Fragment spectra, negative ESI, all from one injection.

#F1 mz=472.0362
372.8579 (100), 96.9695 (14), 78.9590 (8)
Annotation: Likely inorganic or metal-containing ion. Confidence 0.65.

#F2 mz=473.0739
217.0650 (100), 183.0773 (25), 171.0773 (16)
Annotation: Ranked ion formulas (unconfirmed): C23H13N4O8- (78% of fragment height). Fragments with one fitting formula: 171.0773 C7H11N2O3-.

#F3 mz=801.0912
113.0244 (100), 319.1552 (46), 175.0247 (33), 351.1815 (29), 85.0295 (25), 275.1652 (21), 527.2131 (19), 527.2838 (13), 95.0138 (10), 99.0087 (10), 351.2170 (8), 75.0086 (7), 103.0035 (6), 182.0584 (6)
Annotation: Fragments with one fitting formula: 113.0244 C5H5O3-, 103.0035 C3H3O4-, 99.0087 C4H3O3-, 95.0138 C5H3O2-, 85.0295 C4H5O2-, 75.0086 C2H3O3-.

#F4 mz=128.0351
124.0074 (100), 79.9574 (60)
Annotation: Best ion formula, uncertain: C5H6NO3-. Much of the strong signal is not assigned to this ion.

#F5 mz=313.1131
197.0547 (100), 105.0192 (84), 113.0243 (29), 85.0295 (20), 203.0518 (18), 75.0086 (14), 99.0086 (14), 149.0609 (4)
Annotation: Fragments with one fitting formula: 113.0243 C5H5O3-, 105.0192 C3H5O4-, 99.0086 C4H3O3-, 85.0295 C4H5O2-, 75.0086 C2H3O3-.

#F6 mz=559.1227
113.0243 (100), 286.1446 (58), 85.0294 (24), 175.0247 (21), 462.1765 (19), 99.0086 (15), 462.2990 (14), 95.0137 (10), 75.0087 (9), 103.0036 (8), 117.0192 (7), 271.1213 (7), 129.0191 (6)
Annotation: Fragments with one fitting formula: 113.0243 C5H5O3-, 103.0036 C3H3O4-, 99.0086 C4H3O3-, 95.0137 C5H3O2-, 85.0294 C4H5O2-, 75.0087 C2H3O3-.

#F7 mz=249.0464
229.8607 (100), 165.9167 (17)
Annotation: Likely inorganic or metal-containing ion. Confidence 0.65.

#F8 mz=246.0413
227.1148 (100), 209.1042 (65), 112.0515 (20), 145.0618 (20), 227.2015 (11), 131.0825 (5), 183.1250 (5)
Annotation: Fragments with one fitting formula: 112.0515 C4H6N3O-.

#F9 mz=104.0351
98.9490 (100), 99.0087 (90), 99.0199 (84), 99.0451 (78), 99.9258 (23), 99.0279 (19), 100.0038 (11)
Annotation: The ion is C3H6NO3-. Much of the strong signal is not assigned to this ion.

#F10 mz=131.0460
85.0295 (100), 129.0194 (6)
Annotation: Likely formula C4H8N2O3 ([M-H]-, ion C4H7N2O3-).

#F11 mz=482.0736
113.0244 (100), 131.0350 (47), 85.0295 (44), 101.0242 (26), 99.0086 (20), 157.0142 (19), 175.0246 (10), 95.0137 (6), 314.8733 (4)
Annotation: Ranked ion formulas (unconfirmed): C23H16NO11- (83% of fragment height). The first would be C23H17NO11 as [M-H]-. If C23H16NO11-: fragments: 175.0246 C6H7O6-, 157.0142 C6H5O5-, 131.0350 C5H7O4-, 113.0244 C5H5O3-, 101.0242 C4H5O3-, 99.0086 C4H3O3-, 95.0137 C5H3O2-, 85.0295 C4H5O2-.

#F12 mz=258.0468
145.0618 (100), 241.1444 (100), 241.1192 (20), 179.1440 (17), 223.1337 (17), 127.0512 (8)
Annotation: No confident match or formula.

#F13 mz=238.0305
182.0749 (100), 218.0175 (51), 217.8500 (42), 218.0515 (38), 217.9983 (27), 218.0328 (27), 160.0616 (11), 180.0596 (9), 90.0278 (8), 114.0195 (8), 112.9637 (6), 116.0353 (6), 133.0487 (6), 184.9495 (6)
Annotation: No confident match or formula.

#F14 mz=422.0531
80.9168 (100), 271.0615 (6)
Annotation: Likely inorganic or metal-containing ion. Confidence 0.65.

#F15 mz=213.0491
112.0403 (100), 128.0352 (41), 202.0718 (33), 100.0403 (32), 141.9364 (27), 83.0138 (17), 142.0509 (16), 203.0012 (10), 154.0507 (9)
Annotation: Fragments with one fitting formula: 142.0509 C6H8NO3-, 128.0352 C5H6NO3-, 112.0403 C5H6NO2-, 100.0403 C4H6NO2-, 83.0138 C4H3O2-.

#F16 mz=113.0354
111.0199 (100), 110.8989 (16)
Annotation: Likely formula C4H6N2O2 ([M-H]-, ion C4H5N2O2-).

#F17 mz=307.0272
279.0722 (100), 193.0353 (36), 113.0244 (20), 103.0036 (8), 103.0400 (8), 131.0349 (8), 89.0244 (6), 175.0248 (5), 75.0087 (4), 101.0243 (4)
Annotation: Fragments with one fitting formula: 113.0244 C5H5O3-, 103.0400 C4H7O3-, 103.0036 C3H3O4-, 89.0244 C3H5O3-.

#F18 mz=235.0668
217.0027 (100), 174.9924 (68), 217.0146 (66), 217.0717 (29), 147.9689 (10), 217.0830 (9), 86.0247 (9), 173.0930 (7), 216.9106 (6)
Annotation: No annotation.

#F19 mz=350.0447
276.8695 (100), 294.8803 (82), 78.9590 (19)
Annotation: Likely inorganic or metal-containing ion. Confidence 0.65.

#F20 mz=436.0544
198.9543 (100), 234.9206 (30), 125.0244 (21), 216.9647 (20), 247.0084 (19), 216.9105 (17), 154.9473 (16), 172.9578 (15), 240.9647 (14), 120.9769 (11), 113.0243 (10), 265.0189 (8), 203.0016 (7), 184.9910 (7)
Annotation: Likely inorganic or metal-containing ion. Confidence 0.65.

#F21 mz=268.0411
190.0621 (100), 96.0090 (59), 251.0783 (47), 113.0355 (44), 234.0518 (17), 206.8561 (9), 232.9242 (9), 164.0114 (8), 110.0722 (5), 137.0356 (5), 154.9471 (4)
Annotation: Fragments with one fitting formula: 113.0355 C4H5N2O2-, 96.0090 C4H2NO2-.

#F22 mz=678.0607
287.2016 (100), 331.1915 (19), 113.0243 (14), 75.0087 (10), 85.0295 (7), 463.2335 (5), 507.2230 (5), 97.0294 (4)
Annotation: Fragments with one fitting formula: 113.0243 C5H5O3-, 85.0295 C4H5O2-, 75.0087 C2H3O3-.

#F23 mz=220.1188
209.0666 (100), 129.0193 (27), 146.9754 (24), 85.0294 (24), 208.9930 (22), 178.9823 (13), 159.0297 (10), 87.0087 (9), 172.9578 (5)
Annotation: Fragments with one fitting formula: 87.0087 C3H3O3-, 85.0294 C4H5O2-.

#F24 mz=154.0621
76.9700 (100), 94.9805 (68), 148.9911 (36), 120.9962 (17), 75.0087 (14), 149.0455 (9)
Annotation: Best ion formula, uncertain: C6H8N3O2-. Much of the strong signal is not assigned to this ion.

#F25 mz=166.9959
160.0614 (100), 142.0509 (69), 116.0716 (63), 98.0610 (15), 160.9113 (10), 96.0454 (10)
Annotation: Unassigned.

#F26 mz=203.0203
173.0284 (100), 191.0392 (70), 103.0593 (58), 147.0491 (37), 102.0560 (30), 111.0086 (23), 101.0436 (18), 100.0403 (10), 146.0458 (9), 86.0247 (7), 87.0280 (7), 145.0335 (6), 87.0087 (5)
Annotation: Fragments with one fitting formula: 111.0086 C5H3O3-, 87.0087 C3H3O3-.

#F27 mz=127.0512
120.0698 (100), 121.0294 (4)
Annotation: Best ion formula, uncertain: C5H7N2O2-. Much of the strong signal is not assigned to this ion.

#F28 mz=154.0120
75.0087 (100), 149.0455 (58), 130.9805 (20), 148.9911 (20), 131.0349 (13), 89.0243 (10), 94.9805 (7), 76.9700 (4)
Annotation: Fragments with one fitting formula: 89.0243 C3H5O3-, 75.0087 C2H3O3-.

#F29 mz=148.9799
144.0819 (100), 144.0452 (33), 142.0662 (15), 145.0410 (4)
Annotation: Unassigned.
